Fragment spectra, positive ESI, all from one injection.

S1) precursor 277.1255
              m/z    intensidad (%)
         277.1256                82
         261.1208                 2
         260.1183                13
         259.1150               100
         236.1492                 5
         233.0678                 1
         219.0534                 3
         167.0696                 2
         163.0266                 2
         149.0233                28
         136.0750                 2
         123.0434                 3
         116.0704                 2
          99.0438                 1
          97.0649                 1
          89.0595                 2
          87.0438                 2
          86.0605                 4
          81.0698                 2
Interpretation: Precursor loses H2O to 259.1150. Ion C10H22NaO7+, likely [M+Na]+ of C10H22O7; structure open. Estimated probability 0.77. It comes off at 43 s.

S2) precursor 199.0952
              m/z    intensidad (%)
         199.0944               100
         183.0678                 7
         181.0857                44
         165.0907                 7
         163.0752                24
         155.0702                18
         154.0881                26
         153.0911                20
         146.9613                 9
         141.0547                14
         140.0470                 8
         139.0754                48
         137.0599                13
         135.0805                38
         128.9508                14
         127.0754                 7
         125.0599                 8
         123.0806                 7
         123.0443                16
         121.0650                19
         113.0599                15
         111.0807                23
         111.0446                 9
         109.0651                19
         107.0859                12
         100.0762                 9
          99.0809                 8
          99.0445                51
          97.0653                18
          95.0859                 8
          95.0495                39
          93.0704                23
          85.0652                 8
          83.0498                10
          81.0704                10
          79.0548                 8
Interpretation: Precursor loses H2O to 181.0857, 2 H2O to 163.0752, C2H4O2 to 139.0754, CH2O2 + H2O to 135.0805. By mass alone: 121.0650 C8H9O+, 111.0807 C7H11O+, 99.0445 C5H7O2+, 95.0495 C6H7O+, 93.0704 C7H9+. No formula scored well. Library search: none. It comes off at 43 s.

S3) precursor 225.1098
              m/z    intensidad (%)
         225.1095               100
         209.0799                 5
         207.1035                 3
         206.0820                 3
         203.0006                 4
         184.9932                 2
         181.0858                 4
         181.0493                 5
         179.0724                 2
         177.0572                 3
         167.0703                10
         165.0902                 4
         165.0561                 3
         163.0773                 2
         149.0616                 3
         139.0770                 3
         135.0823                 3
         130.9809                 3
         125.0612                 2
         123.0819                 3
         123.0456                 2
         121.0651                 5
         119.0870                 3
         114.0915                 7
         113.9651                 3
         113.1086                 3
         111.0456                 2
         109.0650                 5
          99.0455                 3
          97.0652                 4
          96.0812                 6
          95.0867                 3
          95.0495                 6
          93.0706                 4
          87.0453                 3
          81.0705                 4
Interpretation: Precursor loses C2H4O2 to 165.0902. Ion C10H18NaO4+, likely [M+Na]+ of C10H18O4; structure open. It comes off at 44 s.

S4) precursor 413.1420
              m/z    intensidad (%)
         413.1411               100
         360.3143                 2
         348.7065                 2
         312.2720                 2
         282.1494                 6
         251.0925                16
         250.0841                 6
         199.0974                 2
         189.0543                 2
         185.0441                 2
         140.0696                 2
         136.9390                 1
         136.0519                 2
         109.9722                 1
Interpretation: Ion C17H26NaO10+, likely [M+Na]+ of C17H26O10; structure open. This scan alone may not settle the call. Estimated probability 0.92. It comes off at 46 s.
Candidates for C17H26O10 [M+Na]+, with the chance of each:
COc1cc(CC(O)CO)cc(OC)c1OC1OC(CO)C(O)C(O)C1O (43%)
not listed (57%)

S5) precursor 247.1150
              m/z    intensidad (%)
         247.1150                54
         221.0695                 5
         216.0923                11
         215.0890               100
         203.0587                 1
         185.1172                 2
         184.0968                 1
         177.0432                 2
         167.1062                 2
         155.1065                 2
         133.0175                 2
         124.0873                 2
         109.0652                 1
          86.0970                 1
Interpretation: Precursor loses CH4O to 215.0890. Tentative composition C9H20NaO6+. This scan alone may not settle the call. Estimated probability 0.77. It comes off at 46 s.

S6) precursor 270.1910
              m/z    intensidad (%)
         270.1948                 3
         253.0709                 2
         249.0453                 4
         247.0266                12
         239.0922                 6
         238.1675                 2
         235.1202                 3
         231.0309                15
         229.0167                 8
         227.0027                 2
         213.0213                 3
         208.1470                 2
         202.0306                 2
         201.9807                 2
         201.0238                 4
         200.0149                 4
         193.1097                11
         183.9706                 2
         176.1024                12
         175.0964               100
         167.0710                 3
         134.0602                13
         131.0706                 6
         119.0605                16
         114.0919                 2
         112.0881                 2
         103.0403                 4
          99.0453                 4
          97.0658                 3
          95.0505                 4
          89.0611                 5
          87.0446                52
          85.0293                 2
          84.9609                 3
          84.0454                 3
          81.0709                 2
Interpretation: Ion C11H28NO6+, likely [M+NH4]+ of C11H24O6; structure open. This scan alone may not settle the call. Estimated probability 0.74. It comes off at 46 s.

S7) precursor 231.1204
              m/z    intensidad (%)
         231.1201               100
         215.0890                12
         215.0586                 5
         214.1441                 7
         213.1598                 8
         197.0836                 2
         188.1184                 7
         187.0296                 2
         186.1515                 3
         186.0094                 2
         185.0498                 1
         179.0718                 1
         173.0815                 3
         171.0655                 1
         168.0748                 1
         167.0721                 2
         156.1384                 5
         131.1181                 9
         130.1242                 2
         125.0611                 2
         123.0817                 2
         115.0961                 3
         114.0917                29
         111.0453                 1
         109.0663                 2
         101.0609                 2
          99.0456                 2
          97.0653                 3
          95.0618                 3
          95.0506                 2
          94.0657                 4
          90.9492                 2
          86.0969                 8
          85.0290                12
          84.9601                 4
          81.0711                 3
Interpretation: By mass alone: 114.0917 C6H12NO+, 94.0657 C6H8N+, 86.0969 C5H12N+. No formula scored well. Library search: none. It comes off at 46 s.

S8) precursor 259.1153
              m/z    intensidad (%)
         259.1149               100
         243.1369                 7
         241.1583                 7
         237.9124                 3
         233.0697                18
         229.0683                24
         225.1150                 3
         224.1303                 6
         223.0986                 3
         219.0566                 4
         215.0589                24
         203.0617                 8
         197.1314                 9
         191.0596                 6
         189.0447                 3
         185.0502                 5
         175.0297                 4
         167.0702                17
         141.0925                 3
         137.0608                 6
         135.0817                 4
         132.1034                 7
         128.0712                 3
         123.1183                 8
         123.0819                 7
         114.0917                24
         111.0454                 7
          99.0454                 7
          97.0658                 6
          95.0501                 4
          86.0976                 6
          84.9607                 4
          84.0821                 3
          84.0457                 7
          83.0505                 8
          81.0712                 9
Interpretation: By mass alone: 128.0712 C6H10NO2+, 114.0917 C6H12NO+, 95.0501 C6H7O+. No formula scored well. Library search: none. It comes off at 46 s.

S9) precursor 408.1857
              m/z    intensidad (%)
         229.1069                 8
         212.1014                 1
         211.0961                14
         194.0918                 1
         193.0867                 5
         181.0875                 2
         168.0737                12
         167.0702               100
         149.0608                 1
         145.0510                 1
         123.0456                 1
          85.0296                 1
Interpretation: [M+NH4]+ of C17H26O10; a weak lead is COc1cc(CC(O)CO)cc(OC)c1OC1OC(CO)C(O)C(O)C1O or something close to it. Estimated probability 0.53. It comes off at 47 s.
Candidates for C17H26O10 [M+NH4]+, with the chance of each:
COc1cc(CC(O)CO)cc(OC)c1OC1OC(CO)C(O)C(O)C1O (53%)
Todatriol glucoside, COc1cc(CC(O)COC2OC(CO)C(O)C(O)C2O)cc(O)c1OC (10%)
COc1cc(CC(O)COC2OC(CO)C(O)C(O)C2O)cc(OC)c1O (6%)
not listed (31%)

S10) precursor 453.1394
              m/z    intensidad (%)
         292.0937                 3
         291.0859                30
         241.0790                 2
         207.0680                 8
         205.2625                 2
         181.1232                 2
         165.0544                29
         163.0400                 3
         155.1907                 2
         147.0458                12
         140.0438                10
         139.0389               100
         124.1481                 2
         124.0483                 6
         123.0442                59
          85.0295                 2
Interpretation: Precursor loses C6H10O5 to 291.0859. [M+H]+ of C21H24O11; a weak lead is Catechin 7-O-glucopyranoside, OCC1OC(Oc2cc(O)c3c(c2)OC(c2ccc(O)c(O)c2)C(O)C3)C(O)C(O)C1O or something close to it. Likely class: Flavonoids. Estimated probability 0.50. It comes off at 48 s.
Candidates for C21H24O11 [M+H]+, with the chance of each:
Catechin 7-O-glucopyranoside, OCC1OC(Oc2cc(O)c3c(c2)OC(c2ccc(O)c(O)c2)C(O)C3)C(O)C(O)C1O (50%)
Catechin-5-O-glucoside, OCC1OC(Oc2cc(O)cc3c2CC(O)C(c2ccc(O)c(O)c2)O3)C(O)C(O)C1O (17%)
Catechin 4'-O-glucopyranoside, OCC1OC(Oc2ccc(C3Oc4cc(O)cc(O)c4CC3O)cc2O)C(O)C(O)C1O (7%)
Catechin 3'-glucoside, OCC1OC(Oc2cc(C3Oc4cc(O)cc(O)c4CC3O)ccc2O)C(O)C(O)C1O (5%)
not listed (21%)

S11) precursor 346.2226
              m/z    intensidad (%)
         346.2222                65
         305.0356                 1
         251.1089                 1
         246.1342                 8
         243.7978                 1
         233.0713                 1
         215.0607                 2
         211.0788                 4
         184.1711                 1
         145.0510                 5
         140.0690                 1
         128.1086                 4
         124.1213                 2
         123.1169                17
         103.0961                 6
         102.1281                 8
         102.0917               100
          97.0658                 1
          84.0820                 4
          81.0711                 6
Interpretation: Ion C17H32NO6+, likely [M+H]+ of C17H31NO6; structure open. This scan alone may not settle the call. Estimated probability 0.91. It comes off at 48 s.
Candidates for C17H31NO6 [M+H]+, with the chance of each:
CC1(C)CC(O)CC(C)(C)N1CCOC(=O)CCC(=O)OCCO (in silico) (15%)
COC(=O)CC(OCCN1C(C)(C)CC(O)CC1(C)C)C(=O)OC (4%)
not listed (81%)

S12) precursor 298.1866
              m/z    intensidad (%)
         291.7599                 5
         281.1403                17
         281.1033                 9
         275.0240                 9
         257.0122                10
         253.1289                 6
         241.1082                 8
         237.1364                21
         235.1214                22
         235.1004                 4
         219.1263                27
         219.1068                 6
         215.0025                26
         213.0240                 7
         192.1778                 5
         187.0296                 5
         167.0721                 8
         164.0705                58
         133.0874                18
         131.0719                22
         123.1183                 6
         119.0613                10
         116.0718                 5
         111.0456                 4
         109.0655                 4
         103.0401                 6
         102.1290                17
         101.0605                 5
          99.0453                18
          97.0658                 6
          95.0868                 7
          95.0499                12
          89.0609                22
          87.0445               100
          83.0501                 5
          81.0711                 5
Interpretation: Ion formula C12H28NO7+; adduct and structure open. This scan alone may not settle the call. It comes off at 48 s.

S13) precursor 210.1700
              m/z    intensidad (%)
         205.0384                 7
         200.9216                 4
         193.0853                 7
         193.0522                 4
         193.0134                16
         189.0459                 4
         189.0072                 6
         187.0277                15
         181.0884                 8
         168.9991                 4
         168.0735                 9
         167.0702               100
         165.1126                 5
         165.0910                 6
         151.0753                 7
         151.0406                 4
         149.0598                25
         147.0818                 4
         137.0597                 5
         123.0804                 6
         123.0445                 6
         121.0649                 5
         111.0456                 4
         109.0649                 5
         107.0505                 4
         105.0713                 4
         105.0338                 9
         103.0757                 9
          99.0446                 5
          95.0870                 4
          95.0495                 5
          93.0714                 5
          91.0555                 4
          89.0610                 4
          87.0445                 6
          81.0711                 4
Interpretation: No formula scored well. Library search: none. It comes off at 49 s.

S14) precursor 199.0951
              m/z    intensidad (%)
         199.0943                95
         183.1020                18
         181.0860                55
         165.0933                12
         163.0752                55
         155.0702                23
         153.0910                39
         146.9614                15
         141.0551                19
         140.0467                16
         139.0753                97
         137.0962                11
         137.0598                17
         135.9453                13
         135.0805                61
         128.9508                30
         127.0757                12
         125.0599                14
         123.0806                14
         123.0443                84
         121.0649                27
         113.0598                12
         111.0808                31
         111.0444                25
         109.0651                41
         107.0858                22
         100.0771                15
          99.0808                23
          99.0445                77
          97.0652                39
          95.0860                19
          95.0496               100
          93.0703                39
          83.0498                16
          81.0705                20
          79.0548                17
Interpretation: Precursor loses H2O to 181.0860, 2 H2O to 163.0752, C2H4O2 to 139.0753, CH2O2 + H2O to 135.0805. By mass alone: 123.0443 C7H7O2+, 109.0651 C7H9O+, 99.0445 C5H7O2+, 97.0652 C6H9O+, 95.0496 C6H7O+. No formula scored well. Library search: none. It comes off at 50 s.

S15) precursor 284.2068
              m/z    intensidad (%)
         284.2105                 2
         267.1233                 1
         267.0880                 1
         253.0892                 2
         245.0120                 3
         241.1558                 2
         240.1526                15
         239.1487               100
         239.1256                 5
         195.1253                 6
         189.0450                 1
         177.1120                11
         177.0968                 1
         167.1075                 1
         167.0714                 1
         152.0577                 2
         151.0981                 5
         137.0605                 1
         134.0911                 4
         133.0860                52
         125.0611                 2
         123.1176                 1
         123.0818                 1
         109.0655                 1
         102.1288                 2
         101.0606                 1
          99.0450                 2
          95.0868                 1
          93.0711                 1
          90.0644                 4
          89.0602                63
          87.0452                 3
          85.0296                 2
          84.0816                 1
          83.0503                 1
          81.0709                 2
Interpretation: Precursor loses C2H7N to 239.1487. Tentatively 3,6,9,12,15-Pentaoxaheptadecan-1-ol, CCOCCOCCOCCOCCOCCO (C12H26O6, [M+NH4]+). Likely class: Organooxygen compounds. Estimated probability 0.54. It comes off at 50 s.
Candidates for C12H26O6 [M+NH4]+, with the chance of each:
3,6,9,12,15-Pentaoxaheptadecan-1-ol, CCOCCOCCOCCOCCOCCO (54%)
not listed (46%)

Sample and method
Listed for the study as a whole: Homo sapiens, environmental samples
Instrument: Orbitrap (Q-Exactive)
Preparation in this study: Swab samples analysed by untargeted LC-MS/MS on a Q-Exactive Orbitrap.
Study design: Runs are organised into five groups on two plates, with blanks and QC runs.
Run details: material: swab
